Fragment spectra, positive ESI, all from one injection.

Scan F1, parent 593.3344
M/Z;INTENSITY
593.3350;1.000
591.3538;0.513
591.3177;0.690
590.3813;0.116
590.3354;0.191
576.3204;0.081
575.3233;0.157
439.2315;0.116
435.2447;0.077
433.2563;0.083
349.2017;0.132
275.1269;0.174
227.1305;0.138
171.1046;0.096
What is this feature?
Mass differences fit H2O to 575.3233. Eluted at 411 s.

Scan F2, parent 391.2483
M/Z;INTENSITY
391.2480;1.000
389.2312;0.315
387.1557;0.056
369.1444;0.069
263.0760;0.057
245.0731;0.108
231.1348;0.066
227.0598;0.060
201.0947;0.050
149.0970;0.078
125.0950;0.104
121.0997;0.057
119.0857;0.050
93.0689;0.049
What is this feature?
By mass alone: 149.0970 C10H13O+, 119.0857 C9H11+. Eluted at 413 s.

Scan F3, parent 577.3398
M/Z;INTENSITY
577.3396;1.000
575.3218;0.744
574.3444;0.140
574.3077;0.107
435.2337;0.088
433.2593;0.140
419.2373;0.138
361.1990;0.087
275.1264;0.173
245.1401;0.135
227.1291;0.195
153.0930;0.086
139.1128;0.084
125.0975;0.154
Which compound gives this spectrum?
By mass alone: 139.1128 C9H15O+. Eluted at 413 s.

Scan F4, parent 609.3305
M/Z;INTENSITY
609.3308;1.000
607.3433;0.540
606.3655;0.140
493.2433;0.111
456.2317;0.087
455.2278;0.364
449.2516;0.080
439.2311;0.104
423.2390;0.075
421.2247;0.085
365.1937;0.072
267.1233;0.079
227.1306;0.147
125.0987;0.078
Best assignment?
Unknown. Eluted at 414 s.

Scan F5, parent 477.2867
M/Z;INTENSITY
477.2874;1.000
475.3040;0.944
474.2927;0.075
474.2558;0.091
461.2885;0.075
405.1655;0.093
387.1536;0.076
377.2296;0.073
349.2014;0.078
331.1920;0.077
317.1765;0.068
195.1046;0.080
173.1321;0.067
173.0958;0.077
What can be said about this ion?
By mass alone: 173.1321 C13H17+. Eluted at 414 s.

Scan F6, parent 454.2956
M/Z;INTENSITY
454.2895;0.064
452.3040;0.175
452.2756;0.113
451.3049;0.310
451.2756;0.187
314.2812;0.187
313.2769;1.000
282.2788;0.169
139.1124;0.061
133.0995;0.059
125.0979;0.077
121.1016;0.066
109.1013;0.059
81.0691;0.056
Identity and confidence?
Mass differences fit C2H8NO4P to 313.2769. By mass alone: 139.1124 C9H15O+, 121.1016 C9H13+, 109.1013 C8H13+. Eluted at 418 s.

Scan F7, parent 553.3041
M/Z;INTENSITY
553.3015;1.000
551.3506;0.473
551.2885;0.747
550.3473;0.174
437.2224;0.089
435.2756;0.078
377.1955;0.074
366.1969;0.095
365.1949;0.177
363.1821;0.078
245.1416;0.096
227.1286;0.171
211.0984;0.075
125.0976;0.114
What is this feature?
No annotation. Eluted at 423 s.

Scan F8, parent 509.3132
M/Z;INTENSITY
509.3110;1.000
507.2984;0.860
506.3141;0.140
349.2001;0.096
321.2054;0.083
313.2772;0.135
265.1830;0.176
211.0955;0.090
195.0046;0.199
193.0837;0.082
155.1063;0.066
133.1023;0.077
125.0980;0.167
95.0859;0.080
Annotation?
By mass alone: 95.0859 C7H11+. Eluted at 425 s.

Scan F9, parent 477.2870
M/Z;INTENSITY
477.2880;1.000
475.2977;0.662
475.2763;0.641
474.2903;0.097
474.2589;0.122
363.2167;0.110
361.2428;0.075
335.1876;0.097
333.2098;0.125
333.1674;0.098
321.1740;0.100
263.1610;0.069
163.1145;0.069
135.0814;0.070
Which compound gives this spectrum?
By mass alone: 135.0814 C9H11O+. Eluted at 425 s.

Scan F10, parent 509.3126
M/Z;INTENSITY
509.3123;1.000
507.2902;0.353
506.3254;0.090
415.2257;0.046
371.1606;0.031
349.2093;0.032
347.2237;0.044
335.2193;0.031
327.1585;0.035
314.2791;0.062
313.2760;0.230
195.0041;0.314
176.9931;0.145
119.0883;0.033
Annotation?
Not annotated. Eluted at 430 s.

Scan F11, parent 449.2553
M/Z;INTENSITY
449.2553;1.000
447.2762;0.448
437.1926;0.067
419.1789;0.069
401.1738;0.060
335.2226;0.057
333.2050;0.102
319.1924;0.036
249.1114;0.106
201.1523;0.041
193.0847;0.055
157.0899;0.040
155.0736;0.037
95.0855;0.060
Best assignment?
By mass alone: 95.0855 C7H11+. Eluted at 433 s.

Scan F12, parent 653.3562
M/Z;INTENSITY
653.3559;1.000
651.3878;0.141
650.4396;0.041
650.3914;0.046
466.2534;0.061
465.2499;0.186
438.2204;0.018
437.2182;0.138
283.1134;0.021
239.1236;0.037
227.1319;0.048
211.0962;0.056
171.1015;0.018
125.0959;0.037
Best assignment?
C32H54NaO12+; most likely C32H54O12 as [M+Na]+. No structure assigned. Likely class: Glycerolipids. This ion alone may not settle the call. Eluted at 434 s.
Annotated peaks: m/z 653.3559 C32H54NaO12+ precursor; m/z 465.2499 C25H37O8+; m/z 437.2182 C23H33O8+; m/z 239.1236 C11H20NaO4+; m/z 211.0962 C11H15O4+; m/z 171.1015 C9H15O3+; m/z 125.0959 C8H13O+

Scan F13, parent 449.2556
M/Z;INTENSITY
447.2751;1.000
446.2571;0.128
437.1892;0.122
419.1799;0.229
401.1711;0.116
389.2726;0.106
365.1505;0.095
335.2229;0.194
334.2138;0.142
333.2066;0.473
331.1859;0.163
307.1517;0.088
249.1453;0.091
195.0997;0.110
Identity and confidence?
Unknown. Eluted at 435 s.

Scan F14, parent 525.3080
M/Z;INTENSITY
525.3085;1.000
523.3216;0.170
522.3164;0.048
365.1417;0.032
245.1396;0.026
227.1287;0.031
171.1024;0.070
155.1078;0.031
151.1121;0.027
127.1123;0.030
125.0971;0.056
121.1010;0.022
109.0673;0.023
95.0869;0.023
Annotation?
By mass alone: 127.1123 C8H15O+, 125.0971 C8H13O+, 121.1010 C9H13+. Eluted at 438 s.

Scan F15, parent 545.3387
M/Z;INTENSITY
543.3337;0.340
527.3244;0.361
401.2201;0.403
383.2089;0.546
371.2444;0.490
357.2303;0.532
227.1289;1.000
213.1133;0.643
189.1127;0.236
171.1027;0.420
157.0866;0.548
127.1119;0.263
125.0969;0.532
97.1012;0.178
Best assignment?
By mass alone: 125.0969 C8H13O+, 97.1012 C7H13+. Ranked ion formulas (unconfirmed): C34H45N2O4+, score 0.14. Eluted at 442 s.

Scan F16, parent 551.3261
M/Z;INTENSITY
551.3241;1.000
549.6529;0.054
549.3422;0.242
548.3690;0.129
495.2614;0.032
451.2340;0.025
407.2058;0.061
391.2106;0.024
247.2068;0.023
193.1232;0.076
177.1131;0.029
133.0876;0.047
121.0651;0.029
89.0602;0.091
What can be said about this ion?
Mass differences fit C4H8 to 495.2614. By mass alone: 89.0602 C4H9O2+. Eluted at 444 s.

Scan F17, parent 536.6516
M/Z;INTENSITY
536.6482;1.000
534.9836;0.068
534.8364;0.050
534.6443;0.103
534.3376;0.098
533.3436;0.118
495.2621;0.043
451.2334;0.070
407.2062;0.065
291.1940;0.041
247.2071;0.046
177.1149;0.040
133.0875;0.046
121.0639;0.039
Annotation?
No annotation. Eluted at 445 s.

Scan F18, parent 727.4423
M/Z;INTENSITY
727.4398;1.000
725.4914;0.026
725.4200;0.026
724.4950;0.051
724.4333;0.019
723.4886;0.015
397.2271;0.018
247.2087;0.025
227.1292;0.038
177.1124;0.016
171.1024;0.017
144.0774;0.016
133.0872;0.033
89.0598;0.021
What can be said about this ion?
By mass alone: 89.0598 C4H9O2+. Eluted at 446 s.

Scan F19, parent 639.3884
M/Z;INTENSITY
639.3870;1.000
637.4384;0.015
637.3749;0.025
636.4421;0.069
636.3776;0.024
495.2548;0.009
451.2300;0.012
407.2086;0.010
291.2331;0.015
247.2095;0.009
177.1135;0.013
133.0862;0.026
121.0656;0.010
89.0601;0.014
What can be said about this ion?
By mass alone: 121.0656 C8H9O+, 89.0601 C4H9O2+. Eluted at 449 s.

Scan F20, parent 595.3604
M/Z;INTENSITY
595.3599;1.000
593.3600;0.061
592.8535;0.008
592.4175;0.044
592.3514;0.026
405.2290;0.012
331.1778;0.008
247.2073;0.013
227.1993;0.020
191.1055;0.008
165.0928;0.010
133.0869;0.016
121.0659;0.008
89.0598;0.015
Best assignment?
By mass alone: 121.0659 C8H9O+, 89.0598 C4H9O2+. Eluted at 451 s.

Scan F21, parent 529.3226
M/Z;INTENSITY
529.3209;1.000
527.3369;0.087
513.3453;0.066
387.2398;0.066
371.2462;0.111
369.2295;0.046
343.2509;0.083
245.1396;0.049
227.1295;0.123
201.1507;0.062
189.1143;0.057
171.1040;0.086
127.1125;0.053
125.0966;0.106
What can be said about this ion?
By mass alone: 127.1125 C8H15O+. Eluted at 451 s.

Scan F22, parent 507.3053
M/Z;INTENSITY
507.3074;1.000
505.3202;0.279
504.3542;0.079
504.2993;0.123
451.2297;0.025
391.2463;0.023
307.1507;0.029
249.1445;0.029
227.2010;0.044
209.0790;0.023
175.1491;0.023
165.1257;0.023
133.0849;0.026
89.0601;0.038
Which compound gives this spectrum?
By mass alone: 89.0601 C4H9O2+. Eluted at 452 s.

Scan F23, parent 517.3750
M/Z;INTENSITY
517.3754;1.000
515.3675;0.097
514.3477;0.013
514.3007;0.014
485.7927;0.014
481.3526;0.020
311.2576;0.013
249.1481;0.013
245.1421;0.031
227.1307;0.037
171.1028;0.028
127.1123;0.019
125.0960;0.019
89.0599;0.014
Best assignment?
Mass differences fit 2 H2O to 481.3526. By mass alone: 127.1123 C8H15O+, 89.0599 C4H9O2+. Eluted at 453 s.

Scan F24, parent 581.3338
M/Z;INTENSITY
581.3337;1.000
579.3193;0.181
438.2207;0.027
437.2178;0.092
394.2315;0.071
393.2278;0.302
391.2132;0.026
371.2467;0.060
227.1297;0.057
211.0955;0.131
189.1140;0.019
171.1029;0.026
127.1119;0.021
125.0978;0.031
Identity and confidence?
Ion formula probably C29H50NaO10+. This scan alone may not settle the call. Eluted at 454 s.

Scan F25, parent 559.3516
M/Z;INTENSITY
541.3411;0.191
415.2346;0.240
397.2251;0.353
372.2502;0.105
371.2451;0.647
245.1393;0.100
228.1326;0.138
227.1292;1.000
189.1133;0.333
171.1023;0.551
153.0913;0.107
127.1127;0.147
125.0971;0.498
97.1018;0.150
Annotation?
Ion formula probably C29H51O10+. Eluted at 454 s.
Annotated peaks: m/z 415.2346 C21H35O8+; m/z 371.2451 C20H35O6+; m/z 245.1393 C12H21O5+; m/z 227.1292 C12H19O4+; m/z 189.1133 C9H17O4+; m/z 171.1023 C9H15O3+; m/z 153.0913 C9H13O2+; m/z 127.1127 C8H15O+; m/z 125.0971 C8H13O+; m/z 97.1018 C7H13+

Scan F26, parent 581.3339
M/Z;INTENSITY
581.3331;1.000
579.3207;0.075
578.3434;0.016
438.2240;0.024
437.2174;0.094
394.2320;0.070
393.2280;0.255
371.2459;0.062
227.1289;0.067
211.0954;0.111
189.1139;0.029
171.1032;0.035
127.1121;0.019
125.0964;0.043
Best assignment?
Ion formula probably C29H50NaO10+. Eluted at 455 s.
Annotated peaks: m/z 581.3331 C29H50NaO10+ precursor; m/z 437.2174 C21H34NaO8+; m/z 393.2280 C22H33O6+; m/z 227.1289 C12H19O4+; m/z 127.1121 C8H15O+; m/z 125.0964 C8H13O+

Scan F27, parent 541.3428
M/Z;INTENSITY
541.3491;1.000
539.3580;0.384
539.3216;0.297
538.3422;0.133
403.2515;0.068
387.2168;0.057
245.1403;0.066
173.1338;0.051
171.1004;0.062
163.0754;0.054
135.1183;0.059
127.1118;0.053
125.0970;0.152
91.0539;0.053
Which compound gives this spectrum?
By mass alone: 125.0970 C8H13O+, 91.0539 C7H7+. Eluted at 456 s.

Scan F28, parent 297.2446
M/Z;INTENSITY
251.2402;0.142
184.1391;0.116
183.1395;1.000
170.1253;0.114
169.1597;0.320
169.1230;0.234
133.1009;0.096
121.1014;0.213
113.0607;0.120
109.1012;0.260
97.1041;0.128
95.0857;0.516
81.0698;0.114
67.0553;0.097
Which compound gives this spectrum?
Ion formula probably C18H33O3+. Eluted at 457 s.
Annotated peaks: m/z 169.1597 C11H21O+; m/z 169.1230 C10H17O2+; m/z 133.1009 C10H13+; m/z 121.1014 C9H13+; m/z 113.0607 C6H9O2+; m/z 109.1012 C8H13+; m/z 95.0857 C7H11+; m/z 81.0698 C6H9+; m/z 67.0553 C5H7+

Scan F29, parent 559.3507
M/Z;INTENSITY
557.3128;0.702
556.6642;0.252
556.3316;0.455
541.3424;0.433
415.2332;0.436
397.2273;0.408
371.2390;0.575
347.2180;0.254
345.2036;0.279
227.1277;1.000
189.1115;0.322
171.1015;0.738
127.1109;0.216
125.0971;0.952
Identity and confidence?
Ion formula probably C29H51O10+. Eluted at 457 s.
Annotated peaks: m/z 415.2332 C21H35O8+; m/z 371.2390 C20H35O6+; m/z 227.1277 C12H19O4+; m/z 189.1115 C9H17O4+; m/z 171.1015 C9H15O3+; m/z 127.1109 C8H15O+; m/z 125.0971 C8H13O+

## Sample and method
Organism: Homo sapiens
Acquired on: maXis
Preparation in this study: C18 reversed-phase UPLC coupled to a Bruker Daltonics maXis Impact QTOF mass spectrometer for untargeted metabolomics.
Study design: Untargeted metabolomics of human fecal and plasma samples, a subset of two larger datasets, matched between the two sample types.
Method: C18 RP-UPLC, Bruker maXis Impact
Study: ONR Fecal match - ONR Plasma match
Keywords: human feces, human plasma
